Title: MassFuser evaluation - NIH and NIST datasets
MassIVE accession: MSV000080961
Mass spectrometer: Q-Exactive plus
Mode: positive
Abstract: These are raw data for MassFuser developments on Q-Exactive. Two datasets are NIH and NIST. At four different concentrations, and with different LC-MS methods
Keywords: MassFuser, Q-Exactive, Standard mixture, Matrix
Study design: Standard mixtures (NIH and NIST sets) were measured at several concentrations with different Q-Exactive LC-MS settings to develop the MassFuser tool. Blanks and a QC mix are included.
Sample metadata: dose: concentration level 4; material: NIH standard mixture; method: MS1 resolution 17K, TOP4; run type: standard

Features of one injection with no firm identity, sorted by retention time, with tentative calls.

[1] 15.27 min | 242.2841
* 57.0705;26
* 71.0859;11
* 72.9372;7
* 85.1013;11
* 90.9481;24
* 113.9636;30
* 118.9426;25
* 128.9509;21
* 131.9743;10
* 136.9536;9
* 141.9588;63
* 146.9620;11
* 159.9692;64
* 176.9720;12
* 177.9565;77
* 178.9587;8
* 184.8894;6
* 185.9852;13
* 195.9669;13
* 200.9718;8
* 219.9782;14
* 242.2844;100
Tentative composition C16H36N+. Some main peaks are unassigned, so the spectrum may be mixed.

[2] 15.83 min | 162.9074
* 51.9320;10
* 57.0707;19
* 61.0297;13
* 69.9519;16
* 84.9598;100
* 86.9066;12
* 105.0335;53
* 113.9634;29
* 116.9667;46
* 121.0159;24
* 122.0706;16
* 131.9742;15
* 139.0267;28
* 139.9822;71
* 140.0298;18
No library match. No formula scored well.

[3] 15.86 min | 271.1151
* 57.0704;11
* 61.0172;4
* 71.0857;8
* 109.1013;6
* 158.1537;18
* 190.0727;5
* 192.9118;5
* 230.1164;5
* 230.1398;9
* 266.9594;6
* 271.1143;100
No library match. No formula scored well.
